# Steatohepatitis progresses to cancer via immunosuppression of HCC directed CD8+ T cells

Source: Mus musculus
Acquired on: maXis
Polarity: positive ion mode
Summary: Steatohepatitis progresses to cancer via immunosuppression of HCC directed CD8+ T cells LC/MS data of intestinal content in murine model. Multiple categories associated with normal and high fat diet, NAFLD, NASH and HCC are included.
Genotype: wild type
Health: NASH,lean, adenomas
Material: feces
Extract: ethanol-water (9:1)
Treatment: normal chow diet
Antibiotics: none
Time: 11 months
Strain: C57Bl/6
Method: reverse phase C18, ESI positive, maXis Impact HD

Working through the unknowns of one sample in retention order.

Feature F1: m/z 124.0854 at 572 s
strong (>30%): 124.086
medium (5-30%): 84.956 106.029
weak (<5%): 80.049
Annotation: Best ion formula, uncertain: C6H10N3+. This scan alone may not settle the call.

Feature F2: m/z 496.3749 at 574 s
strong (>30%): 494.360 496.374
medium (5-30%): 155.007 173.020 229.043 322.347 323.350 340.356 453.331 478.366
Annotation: The ion is C25H55NO6P+.

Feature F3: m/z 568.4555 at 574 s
strong (>30%): 300.287 [C18H38NO2+] 368.352 [C23H46NO2+] 566.550 568.458 [C33H62NO6+ precursor]
medium (5-30%): 123.114 282.277 [C18H36NO+] 301.291 311.294 [C20H39O2+] 369.352 423.363 [C30H47O+]
Annotation: Likely formula C33H61NO6 ([M+H]+, ion C33H62NO6+). This scan alone may not settle the call. Estimated probability 0.79.
Structure candidates for C33H61NO6 [M+H]+, most likely first: CCCCCCCCCCCCCCCCCC(=O)OCCN1C(C)(C)CC(OC(=O)CCC(=O)O)CC1(C)C (in silico): 0.15; other: 0.85

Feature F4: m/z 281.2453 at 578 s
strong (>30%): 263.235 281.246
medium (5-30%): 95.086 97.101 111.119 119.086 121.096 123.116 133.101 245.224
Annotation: The ion is C18H33O2+.

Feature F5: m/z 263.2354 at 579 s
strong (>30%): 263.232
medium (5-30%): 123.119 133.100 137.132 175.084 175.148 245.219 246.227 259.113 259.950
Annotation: The ion is C18H31O+. This scan alone may not settle the call.

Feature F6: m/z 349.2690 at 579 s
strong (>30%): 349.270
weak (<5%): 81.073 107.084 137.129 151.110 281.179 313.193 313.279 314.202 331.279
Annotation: The ion is C20H38NaO3+. This ion alone may not settle the call.

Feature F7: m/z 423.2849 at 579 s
strong (>30%): 155.009 [C3H8O5P+] 183.039 [C5H12O5P+] 423.287 [C21H44O6P+ precursor]
medium (5-30%): 97.100 [C7H13+] 98.984 [H4O4P+] 127.014 [C2H8O4P+] 184.043 297.284
weak (<5%): 123.122 221.223
Annotation: Likely formula C21H43O6P ([M+H]+, ion C21H44O6P+). This scan alone may not settle the call. Estimated probability 0.72.

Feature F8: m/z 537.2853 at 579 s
strong (>30%): 537.285 [C33H37N4O3+ precursor]
medium (5-30%): 300.289 421.239 [C28H29N4+] 437.270 [C29H33N4+] 509.288 [C32H37N4O2+ (loss of CO)] 510.293
weak (<5%): 282.277 407.221 [C27H27N4+] 435.254 [C29H31N4+] 522.260
Annotation: Likely formula C33H36N4O3 ([M+H]+, ion C33H37N4O3+). Estimated probability 0.78.

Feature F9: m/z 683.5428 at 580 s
strong (>30%): 353.263
medium (5-30%): 313.268 349.272 [C22H37O3+] 350.272 351.226 352.219 354.275 680.528
weak (<5%): 317.190 325.263
Annotation: Best ion formula, uncertain: C38H76NaO8+. This scan alone may not settle the call. Estimated probability 0.88.

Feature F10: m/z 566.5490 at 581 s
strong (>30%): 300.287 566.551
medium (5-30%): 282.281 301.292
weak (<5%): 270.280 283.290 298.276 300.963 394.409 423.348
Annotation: Best ion formula, uncertain: C36H72NO3+.

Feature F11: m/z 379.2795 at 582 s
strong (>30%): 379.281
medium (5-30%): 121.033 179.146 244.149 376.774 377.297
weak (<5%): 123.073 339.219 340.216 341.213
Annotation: Best ion formula, uncertain: C21H40NaO4+. This scan alone may not settle the call.

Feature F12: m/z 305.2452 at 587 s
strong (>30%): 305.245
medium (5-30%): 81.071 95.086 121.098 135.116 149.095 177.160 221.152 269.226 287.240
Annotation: The ion is C20H33O2+.

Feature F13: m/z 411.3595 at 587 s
strong (>30%): 411.362 [C29H47O+ precursor]
medium (5-30%): 109.101 [C8H13+] 121.100 [C9H13+] 149.131 [C11H17+] 161.129 163.147 [C12H19+] 189.164 [C14H21+] 203.178 [C15H23+] 217.190 229.191 [C17H25+]
Annotation: Likely formula C29H46O ([M+H]+, ion C29H47O+). Estimated probability 0.81.
Structure candidates for C29H46O [M+H]+, most likely first: CC1(C)CCC2CCC3(C)C(=CCC4C5(C)CCC(=O)C(C)(C)C5CCC43C)C2C1: 0.29; CC1CCC2(C)CCC3(C)C(=CCC4C5(C)CCC(=O)C(C)C5CCC43C)C2C1C: 0.03; other: 0.68

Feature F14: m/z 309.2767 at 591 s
strong (>30%): 109.100 [C8H13+] 245.223 [C18H29+ (loss of C2H8O2)] 263.235 [C18H31O+ (loss of C2H6O)] 309.275 [C20H37O2+ precursor]
medium (5-30%): 95.083 [C7H11+] 121.100 [C9H13+] 147.114 149.127 179.174 264.238
Annotation: Likely formula C20H36O2 ([M+H]+, ion C20H37O2+). Likely class: Fatty Acyls. Estimated probability 0.83.

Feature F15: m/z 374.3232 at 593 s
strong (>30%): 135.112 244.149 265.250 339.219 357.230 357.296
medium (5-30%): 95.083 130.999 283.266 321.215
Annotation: The ion is C21H44NO4+. This scan alone may not settle the call. Some main peaks are unassigned, so the spectrum may be mixed.

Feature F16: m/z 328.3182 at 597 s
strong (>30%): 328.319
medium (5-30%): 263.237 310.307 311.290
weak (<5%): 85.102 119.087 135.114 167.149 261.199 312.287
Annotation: Best ion formula, uncertain: C20H42NO2+.

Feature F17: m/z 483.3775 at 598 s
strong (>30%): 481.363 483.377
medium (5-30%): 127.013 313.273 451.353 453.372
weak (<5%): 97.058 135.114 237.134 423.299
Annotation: The ion is C30H52NaO3+. This scan alone may not settle the call.

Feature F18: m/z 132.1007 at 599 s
strong (>30%): 86.096 [C5H12N+ (loss of CH2O2)] 132.101 [C6H14NO2+ precursor]
medium (5-30%): 79.995 88.006 97.009 111.020 112.019 115.960 120.967 121.022
Annotation: Likely formula C6H13NO2 ([M+H]+, ion C6H14NO2+). This scan alone may not settle the call. Estimated probability 0.93.
Structure candidates for C6H13NO2 [M+H]+, most likely first: Leucine, CC(C)CC(N)C(=O)O: 0.39; Isoleucine, CCC(C)C(N)C(=O)O: 0.11; other: 0.50

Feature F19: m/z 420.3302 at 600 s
strong (>30%): 171.136 [C10H19O2+]
medium (5-30%): 155.010 172.142 183.036 401.342
weak (<5%): 108.044 154.939 400.292 403.309 418.289
Annotation: Likely Triethylene glycol bis(2-ethylhexanoate), CCCCC(CC)C(=O)OCCOCCOCCOC(=O)C(CC)CCCC or a close isomer (C22H42O6, [M+NH4]+). Estimated probability 0.75.
Structure candidates for C22H42O6 [M+NH4]+, most likely first: Triethylene glycol bis(2-ethylhexanoate), CCCCC(CC)C(=O)OCCOCCOCCOC(=O)C(CC)CCCC: 0.43; 2-[2-(2-octanoyloxyethoxy)ethoxy]ethyl octanoate, CCCCCCCC(=O)OCCOCCOCCOC(=O)CCCCCCC: 0.04; other: 0.53

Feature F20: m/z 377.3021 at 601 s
strong (>30%): 179.140 [C12H19O+] 377.302 [C24H41O3+ precursor]
medium (5-30%): 123.078 [C8H11O+] 123.113 133.098 180.142 321.247 328.054
weak (<5%): 167.143 [C11H19O+] 353.222
Annotation: Best ion formula, uncertain: C24H41O3+. This scan alone may not settle the call. Estimated probability 0.76.

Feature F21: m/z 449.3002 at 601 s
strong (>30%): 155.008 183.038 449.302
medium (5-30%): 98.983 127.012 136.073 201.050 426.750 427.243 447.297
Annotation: Best ion formula, uncertain: C23H46O6P+. This scan alone may not settle the call.

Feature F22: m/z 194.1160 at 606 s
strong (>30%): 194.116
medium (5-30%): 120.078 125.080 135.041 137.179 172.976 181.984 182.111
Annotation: The ion is C11H16NO2+. This scan alone may not settle the call.

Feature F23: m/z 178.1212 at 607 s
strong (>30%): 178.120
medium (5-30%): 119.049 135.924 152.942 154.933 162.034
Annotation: Best ion formula, uncertain: C11H16NO+.

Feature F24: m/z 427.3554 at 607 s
strong (>30%): 165.089 [C10H13O2+] 427.356 [C29H47O2+ precursor]
medium (5-30%): 163.111 [C11H15O+] 166.092 191.104 [C12H15O2+] 205.118 247.099 275.196 [C18H27O2+] 289.217 425.293
Annotation: Likely formula C29H46O2 ([M+H]+, ion C29H47O2+). Likely class: Prenol lipids. Estimated probability 0.82.
Structure candidates for C29H46O2 [M+H]+, most likely first: CC(C)=CCCC(C)=CCCC(C)CCCC1(C)CCc2c(C)c(O)c(C)c(C)c2O1: 0.38; Cc1c(C)c2c(c(C)c1O)CCC(C)(CCCC(C)CC=CC(C)C=CCC(C)C)O2: 0.07; C=CC(C(C)CCC=C(C)CCCC(C)C)C1(C)CCc2c(C)c(O)c(C)c(C)c2O1: 0.07; CC(C)=CCCC(C)CCCC(C)=CCCC1(C)CCc2c(C)c(O)c(C)c(C)c2O1 (in silico): 0.03; other: 0.45

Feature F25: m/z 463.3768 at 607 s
strong (>30%): 165.089 [C10H13O2+] 427.356 [C29H47O2+ (loss of 2 H2O)]
medium (5-30%): 149.092 166.094 177.085 205.116 231.137 [C15H19O2+] 428.357 429.360 445.366 [C29H49O3+ (loss of H2O)]
Annotation: Tentatively Cc1c(C)c2c(c(C)c1O)CCC(C)(CCCC(C)CCCC(C)(O)CCCC(C)(C)O)O2 or a related isomer (C29H50O4, [M+H]+). Likely class: Prenol lipids. Estimated probability 0.51.
Structure candidates for C29H50O4 [M+H]+, most likely first: Cc1c(C)c2c(c(C)c1O)CCC(C)(CCCC(C)CCCC(C)(O)CCCC(C)(C)O)O2: 0.37; CC1=C(C)C(=O)C(CCC(C)(O)CCCC(C)CCCC(C)CCCC(C)(C)O)=C(C)C1=O: 0.10; Cc1c(C)c2c(c(C)c1O)CCC(C)(CCCC(C)CC(O)CC(C)CCCC(C)(C)O)O2: 0.09; Cc1c(C)c2c(c(C)c1O)CC(O)C(C)(CCCC(C)CCCC(C)CCCC(C)CO)O2 (in silico): 0.04; other: 0.40

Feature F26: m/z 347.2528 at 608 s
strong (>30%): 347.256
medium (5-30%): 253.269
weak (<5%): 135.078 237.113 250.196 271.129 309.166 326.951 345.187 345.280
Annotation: Best ion formula, uncertain: C20H36NaO3+. This scan alone may not settle the call.

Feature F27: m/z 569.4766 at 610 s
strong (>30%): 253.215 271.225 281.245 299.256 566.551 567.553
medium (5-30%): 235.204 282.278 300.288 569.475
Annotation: No formula scored well. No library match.

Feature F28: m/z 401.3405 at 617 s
strong (>30%): 137.058 [C8H9O2+]
medium (5-30%): 151.074 [C9H11O2+] 163.075 [C10H11O2+] 177.089 [C11H13O2+] 191.107 [C12H15O2+] 401.338 [C27H45O2+ precursor]
weak (<5%): 138.063 205.121 207.131 361.695
Annotation: The ion is C27H45O2+. This scan alone may not settle the call. Estimated probability 0.96.

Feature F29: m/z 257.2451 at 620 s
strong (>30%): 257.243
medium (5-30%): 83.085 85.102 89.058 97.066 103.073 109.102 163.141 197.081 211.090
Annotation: Likely formula C16H32O2 ([M+H]+, ion C16H33O2+).

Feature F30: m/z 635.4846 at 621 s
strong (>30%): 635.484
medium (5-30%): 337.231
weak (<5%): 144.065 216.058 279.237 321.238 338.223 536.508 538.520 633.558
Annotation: Best ion formula, uncertain: C36H68NaO7+. This scan alone may not settle the call. Estimated probability 0.77.

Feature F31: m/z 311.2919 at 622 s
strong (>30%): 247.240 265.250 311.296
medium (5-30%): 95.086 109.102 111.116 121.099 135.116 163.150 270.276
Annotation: Mass differences fit C2H6O to 265.250. Ranked ion formulas (unconfirmed): C20H39O2+ (66% of fragment height). Top candidate: [M+H]+ of C20H38O2. Under C20H39O2+: fragment formulas: 265.250 C18H33O+, 247.240 C18H31+, 135.116 C10H15+, 121.099 C9H13+, 111.116 C8H15+, 95.086 C7H11+. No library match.

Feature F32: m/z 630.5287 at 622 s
strong (>30%): 279.230 [C18H31O2+] 297.240 [C18H33O3+] 299.255 [C18H35O3+] 315.248 [C18H35O4+] 337.235 [C20H33O4+] 595.491 [C36H67O6+ (loss of H2O + NH3)]
medium (5-30%): 253.213 [C16H29O2+] 261.221 [C18H29O+] 300.259 316.256
Annotation: Best ion formula, uncertain: C36H72NO7+.

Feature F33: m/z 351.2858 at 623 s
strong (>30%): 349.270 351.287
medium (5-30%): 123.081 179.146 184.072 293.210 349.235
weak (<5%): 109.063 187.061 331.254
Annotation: The ion is C20H40NaO3+. This ion alone may not settle the call.

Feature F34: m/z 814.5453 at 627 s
strong (>30%): 184.071 [C5H15NO4P+] 554.514
medium (5-30%): 185.074 282.279 [C18H36NO+] 555.517 556.520 810.595 812.558 814.539 [C40H81NO13P+ precursor]
weak (<5%): 753.481 [C38H74O12P+ (loss of C2H7NO)]
Annotation: Likely the lipid PI-Cer 34:0;O4 (C40H80NO13P, [M+H]+). Estimated probability 0.77.
